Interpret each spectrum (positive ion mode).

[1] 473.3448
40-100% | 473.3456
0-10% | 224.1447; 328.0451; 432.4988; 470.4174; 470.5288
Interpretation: Tentative composition C24H50NaO7+. A better scan would help confirm this. Elutes at 8.0 min.

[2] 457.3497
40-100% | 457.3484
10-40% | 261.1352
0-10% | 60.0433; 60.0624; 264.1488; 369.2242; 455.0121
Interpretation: Tentative composition C24H50NaO6+. A better scan would help confirm this. Elutes at 8.2 min.

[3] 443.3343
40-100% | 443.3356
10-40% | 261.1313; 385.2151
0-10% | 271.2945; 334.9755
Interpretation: Tentative composition C23H48NaO6+. A better scan would help confirm this. Estimated probability 0.86. Elutes at 7.9 min.
Peak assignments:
443.3356: C23H48NaO6+ (precursor)
261.1313: C10H22NaO6+
Possible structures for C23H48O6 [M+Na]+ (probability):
14% 2-[2-[2-[2-(2-tridecoxyethoxy)ethoxy]ethoxy]ethoxy]ethanol, CCCCCCCCCCCCCOCCOCCOCCOCCOCCO
7% CCCCCCCCC(CCCC)OCCOCCOCCOCCOCCO
5% CCCCCCCC(CCCCC)OCCOCCOCCOCCOCCO
4% CC(C)CCCCCCCCCCOCCOCCOCCOCCOCCO
3% CCCCCCCCCC(CCC)OCCOCCOCCOCCOCCO
67% something else

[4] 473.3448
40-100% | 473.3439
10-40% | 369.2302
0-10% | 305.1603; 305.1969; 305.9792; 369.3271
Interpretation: Tentative composition C24H50NaO7+. A better scan would help confirm this. Elutes at 8.3 min.

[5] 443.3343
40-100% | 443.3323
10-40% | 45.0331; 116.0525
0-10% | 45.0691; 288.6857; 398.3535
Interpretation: Tentative composition C23H48NaO6+. A better scan would help confirm this. Estimated probability 0.74. Elutes at 8.2 min.
Peak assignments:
443.3323: C23H48NaO6+ (precursor)
45.0691: C3H9+
45.0331: C2H5O+
Possible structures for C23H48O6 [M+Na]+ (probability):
16% 2-[2-[2-[2-(2-tridecoxyethoxy)ethoxy]ethoxy]ethoxy]ethanol, CCCCCCCCCCCCCOCCOCCOCCOCCOCCO
3% CC(C)CCCCCCCCCCOCCOCCOCCOCCOCCO
81% something else

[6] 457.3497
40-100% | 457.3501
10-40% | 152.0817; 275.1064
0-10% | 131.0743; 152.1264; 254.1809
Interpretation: Tentative composition C24H50NaO6+. A better scan would help confirm this. Estimated probability 0.79. Elutes at 7.9 min.
Peak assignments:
457.3501: C24H50NaO6+ (precursor)
152.0817: C9H12O2+•
Possible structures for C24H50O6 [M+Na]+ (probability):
16% CCCCCCCCCCCCCCOCCOCCOCCOCCOCCO
84% something else

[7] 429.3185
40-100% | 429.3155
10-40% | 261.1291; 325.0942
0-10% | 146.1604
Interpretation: Tentative composition C22H46NaO6+. A better scan would help confirm this. Elutes at 8.2 min.

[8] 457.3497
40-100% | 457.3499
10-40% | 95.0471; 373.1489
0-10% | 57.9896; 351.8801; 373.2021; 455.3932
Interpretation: Tentative composition C24H50NaO6+. A better scan would help confirm this. Elutes at 8.2 min.

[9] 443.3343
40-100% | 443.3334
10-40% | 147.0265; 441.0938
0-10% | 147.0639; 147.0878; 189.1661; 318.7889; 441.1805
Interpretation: Tentative composition C23H48NaO6+. A better scan would help confirm this. Elutes at 8.0 min.

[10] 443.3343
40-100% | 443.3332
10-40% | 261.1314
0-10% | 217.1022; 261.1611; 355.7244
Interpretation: Tentative composition C23H48NaO6+. A better scan would help confirm this. Estimated probability 0.80. Elutes at 8.0 min.
Peak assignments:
443.3332: C23H48NaO6+ (precursor)
261.1314: C10H22NaO6+
Possible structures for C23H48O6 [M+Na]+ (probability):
19% 2-[2-[2-[2-(2-tridecoxyethoxy)ethoxy]ethoxy]ethoxy]ethanol, CCCCCCCCCCCCCOCCOCCOCCOCCOCCO
4% CC(C)CCCCCCCCCCOCCOCCOCCOCCOCCO
77% something else

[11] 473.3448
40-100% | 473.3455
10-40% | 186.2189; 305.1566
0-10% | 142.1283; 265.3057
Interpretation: Likely formula C24H50O7 ([M+Na]+, ion C24H50NaO7+). A better scan would help confirm this. Estimated probability 0.75. Elutes at 7.9 min.
Peak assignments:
473.3455: C24H50NaO7+ (precursor)
305.1566: C12H26NaO7+
Possible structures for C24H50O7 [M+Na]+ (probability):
39% Hexaethylene glycol monododecyl ether, CCCCCCCCCCCCOCCOCCOCCOCCOCCOCCO
61% something else

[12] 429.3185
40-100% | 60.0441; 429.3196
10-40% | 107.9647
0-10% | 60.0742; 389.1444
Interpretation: Tentative composition C22H46NaO6+. A better scan would help confirm this. Elutes at 7.9 min.

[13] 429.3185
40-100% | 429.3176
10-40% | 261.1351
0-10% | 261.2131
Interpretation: Tentative composition C22H46NaO6+. A better scan would help confirm this. Elutes at 8.0 min.

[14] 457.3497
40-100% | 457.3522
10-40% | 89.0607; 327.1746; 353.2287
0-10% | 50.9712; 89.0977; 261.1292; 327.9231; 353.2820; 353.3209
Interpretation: Tentative composition C24H50NaO6+. A better scan would help confirm this. Elutes at 7.9 min.

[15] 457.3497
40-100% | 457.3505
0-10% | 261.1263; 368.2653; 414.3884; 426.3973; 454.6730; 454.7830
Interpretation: Tentative composition C24H50NaO6+. A better scan would help confirm this. Elutes at 7.9 min.

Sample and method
Species: Thapsia garganica
Preparation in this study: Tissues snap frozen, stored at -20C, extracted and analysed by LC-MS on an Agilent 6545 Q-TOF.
Project: Thapsia Chemical Defense
MassIVE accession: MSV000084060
